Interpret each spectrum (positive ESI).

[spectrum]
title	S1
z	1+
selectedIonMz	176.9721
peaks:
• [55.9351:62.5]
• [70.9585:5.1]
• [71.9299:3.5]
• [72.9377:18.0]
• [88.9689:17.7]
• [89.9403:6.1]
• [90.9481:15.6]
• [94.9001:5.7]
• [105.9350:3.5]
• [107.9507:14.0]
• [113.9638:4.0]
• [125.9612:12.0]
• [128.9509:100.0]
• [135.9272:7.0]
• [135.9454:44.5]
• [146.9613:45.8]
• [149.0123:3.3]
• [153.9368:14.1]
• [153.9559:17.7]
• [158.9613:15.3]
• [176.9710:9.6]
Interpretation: Reads as inorganic or metal-containing ion. Confidence 0.80. RT 54 s.

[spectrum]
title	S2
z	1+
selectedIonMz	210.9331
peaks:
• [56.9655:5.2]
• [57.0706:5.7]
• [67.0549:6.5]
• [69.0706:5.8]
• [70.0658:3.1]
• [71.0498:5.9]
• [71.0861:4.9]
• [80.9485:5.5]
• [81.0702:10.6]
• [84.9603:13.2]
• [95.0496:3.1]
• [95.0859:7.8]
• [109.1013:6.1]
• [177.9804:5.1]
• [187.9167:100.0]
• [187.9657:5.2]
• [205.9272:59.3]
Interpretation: Reads as iron adduct ion (FeC7H2NO2Na+). This scan alone may not settle the call. Confidence 0.88. RT 54 s.

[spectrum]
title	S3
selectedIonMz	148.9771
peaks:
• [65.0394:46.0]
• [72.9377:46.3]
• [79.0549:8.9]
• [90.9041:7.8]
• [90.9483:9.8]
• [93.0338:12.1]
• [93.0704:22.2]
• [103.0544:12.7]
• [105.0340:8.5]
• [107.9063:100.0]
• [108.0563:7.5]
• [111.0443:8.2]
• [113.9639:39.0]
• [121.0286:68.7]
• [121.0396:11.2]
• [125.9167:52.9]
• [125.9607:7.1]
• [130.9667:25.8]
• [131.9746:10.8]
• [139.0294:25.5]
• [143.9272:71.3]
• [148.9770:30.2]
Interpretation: Reads as inorganic or metal-containing ion. This scan alone may not settle the call. Confidence 0.78. RT 54 s.

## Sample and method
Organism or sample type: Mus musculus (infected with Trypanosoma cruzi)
Instrument: Q Exactive
Preparation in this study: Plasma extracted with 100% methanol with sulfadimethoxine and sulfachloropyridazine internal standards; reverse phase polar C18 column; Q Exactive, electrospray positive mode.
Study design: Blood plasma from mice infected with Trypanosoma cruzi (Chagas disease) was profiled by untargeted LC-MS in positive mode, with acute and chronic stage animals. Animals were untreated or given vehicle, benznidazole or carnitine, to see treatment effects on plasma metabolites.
Treatment: vehicle
Material: blood plasma
Latitude and longitude as deposited: 35.19 N, 97.44 W
Health: acute Chagas disease
Extract: methanol (100%)
Method: polar C18, positive mode, Q Exactive
Data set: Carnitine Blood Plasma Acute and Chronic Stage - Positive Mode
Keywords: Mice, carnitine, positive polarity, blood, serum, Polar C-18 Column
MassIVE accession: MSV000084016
